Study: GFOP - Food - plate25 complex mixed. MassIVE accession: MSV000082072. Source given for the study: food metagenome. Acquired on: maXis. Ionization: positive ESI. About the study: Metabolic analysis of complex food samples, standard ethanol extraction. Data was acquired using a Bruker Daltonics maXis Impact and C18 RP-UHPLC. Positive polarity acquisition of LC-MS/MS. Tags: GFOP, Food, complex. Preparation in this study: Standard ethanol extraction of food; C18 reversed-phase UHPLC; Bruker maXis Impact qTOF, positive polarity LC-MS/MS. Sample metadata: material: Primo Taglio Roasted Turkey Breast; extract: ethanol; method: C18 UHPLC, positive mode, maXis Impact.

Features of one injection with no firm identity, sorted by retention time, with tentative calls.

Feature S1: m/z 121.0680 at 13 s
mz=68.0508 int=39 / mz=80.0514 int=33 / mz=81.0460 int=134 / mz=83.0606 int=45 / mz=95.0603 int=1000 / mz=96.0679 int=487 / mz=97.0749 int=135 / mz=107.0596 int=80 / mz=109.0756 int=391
Formula: undetermined. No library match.

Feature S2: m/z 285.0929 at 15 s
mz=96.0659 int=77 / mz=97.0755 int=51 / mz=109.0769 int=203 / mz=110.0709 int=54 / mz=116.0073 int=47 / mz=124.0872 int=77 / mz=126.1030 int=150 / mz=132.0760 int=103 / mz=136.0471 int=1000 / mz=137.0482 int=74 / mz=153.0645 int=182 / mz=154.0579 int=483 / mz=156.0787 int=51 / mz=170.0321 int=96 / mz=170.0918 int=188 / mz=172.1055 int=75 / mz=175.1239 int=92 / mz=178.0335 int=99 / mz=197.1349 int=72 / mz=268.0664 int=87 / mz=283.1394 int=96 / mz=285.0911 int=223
Formula: undetermined. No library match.

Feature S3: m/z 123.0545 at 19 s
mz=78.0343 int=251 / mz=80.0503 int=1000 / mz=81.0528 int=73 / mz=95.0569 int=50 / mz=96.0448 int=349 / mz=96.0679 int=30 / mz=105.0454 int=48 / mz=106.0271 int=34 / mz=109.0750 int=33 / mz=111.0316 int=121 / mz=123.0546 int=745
Low-mass fragments fit 96.0448 C5H6NO+, 78.0343 C5H4N+. Formula: undetermined. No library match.

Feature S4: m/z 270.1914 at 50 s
mz=98.0589 int=219 (C5H8NO+ (C7H16N4O lost)) / mz=110.0576 int=70 / mz=113.1069 int=104 (C6H13N2+ (C6H11N3O2 lost)) / mz=131.0023 int=75 / mz=137.0433 int=112 / mz=138.1265 int=161 (C9H16N+ (C3H8N4O2 lost)) / mz=141.0996 int=122 / mz=149.0121 int=68 / mz=166.1220 int=84 (C10H16NO+ (C2H8N4O lost)) / mz=183.1481 int=734 (C10H19N2O+ (C2H5N3O lost)) / mz=184.1514 int=96 / mz=211.1421 int=1000 / mz=212.1387 int=77 (C10H18N3O2+ (C2H6N2 lost)) / mz=253.1628 int=51 / mz=270.1929 int=132 (C12H24N5O2+ (precursor))
Tentatively cyclo(L-Leu-Arg), CC(C)CC1NC(=O)C(CCCNC(=N)N)NC1=O or a related isomer (C12H23N5O2, [M+H]+).
Chance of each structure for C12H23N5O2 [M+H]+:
- cyclo(L-Leu-Arg), CC(C)CC1NC(=O)C(CCCNC(=N)N)NC1=O 0.62
- CCC(C)C1NC(=O)C(CCCNC(=N)N)NC1=O (in silico) 0.05
- other 0.33

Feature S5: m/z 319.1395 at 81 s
mz=95.0613 int=63 / mz=110.0701 int=345 (C5H8N3+) / mz=122.0589 int=1000 (C7H8NO+ (C8H11N3O3 lost)) / mz=123.0615 int=77 / mz=127.0384 int=89 (C6H7O3+ (C9H12N4O lost)) / mz=156.0776 int=182 / mz=160.0858 int=110 (C9H10N3+ (C6H9NO4 lost)) / mz=164.0816 int=43 (C8H10N3O+ (C7H9NO3 lost)) / mz=172.0873 int=188 (C12H12O+•) / mz=214.0961 int=148 (C12H12N3O+ (C3H7NO3 lost)) / mz=231.1227 int=475 (C12H15N4O+ (C3H4O3 lost)) / mz=232.1243 int=64 / mz=277.1291 int=163 (C13H17N4O3+ (C2H2O lost))
C15H19N4O4+; most likely C15H18N4O4 as [M+H]+. No structure assigned.
Chance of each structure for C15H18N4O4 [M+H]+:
- CC(=O)c1cccn1CCC(=O)NC(Cc1cnc[nH]1)C(=O)O (in silico) 0.17
- other 0.83

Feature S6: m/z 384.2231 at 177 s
mz=84.0827 int=62 / mz=86.0966 int=170 (C5H12N+) / mz=101.0700 int=40 / mz=110.0705 int=331 (C5H8N3+) / mz=129.1014 int=301 (C6H13N2O+) / mz=130.0470 int=39 / mz=130.1036 int=39 / mz=155.1171 int=41 (C8H15N2O+) / mz=156.0759 int=1000 (C6H10N3O2+) / mz=157.0788 int=65 / mz=166.0619 int=44 / mz=173.1301 int=61 / mz=176.1169 int=48 (C10H14N3+) / mz=197.1274 int=77 (C10H17N2O2+ (C7H13N3O3 lost)) / mz=225.1212 int=43 / mz=239.1509 int=180 (C13H21NO3+•) / mz=240.1354 int=171 / mz=241.1356 int=35 / mz=246.1349 int=43 / mz=257.1578 int=50 / mz=269.1596 int=123 (C12H21N4O3+ (C5H9NO2 lost)) / mz=270.1866 int=40 / mz=352.2338 int=34 / mz=370.2464 int=65
C17H30N5O5+; most likely C17H29N5O5 as [M+H]+. No structure assigned.
Chance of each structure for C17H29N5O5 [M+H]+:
- CC(C)CC(NC(=O)C(N)C(C)CO)C(=O)NC(Cc1cnc[nH]1)C(=O)O (in silico) 0.14
- CCC(C)C(NC(=O)C(N)C(C)CO)C(=O)NC(Cc1cnc[nH]1)C(=O)O (in silico) 0.04
- other 0.82

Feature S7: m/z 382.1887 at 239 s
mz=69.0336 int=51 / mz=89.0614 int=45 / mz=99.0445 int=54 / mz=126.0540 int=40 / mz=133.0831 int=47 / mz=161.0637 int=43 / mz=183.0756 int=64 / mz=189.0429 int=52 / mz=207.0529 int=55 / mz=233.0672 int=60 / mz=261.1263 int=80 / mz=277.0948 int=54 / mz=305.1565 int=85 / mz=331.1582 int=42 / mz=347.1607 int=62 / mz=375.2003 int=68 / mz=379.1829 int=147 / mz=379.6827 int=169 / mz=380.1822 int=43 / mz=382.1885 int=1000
Low-mass fragments fit 99.0445 C5H7O2+, 69.0336 C4H5O+. Formula: undetermined. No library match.

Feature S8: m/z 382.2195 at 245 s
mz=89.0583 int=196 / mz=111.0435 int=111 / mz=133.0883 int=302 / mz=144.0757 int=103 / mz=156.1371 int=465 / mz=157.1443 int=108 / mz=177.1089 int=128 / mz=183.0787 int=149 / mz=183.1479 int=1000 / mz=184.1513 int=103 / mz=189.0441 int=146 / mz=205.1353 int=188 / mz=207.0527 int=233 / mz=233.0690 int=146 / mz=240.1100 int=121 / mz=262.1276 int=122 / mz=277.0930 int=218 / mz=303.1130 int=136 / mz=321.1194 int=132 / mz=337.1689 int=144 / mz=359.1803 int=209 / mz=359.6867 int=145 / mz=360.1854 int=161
Low-mass fragments fit 144.0757 C5H10N3O2+, 89.0583 C4H9O2+. Formula: undetermined. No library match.
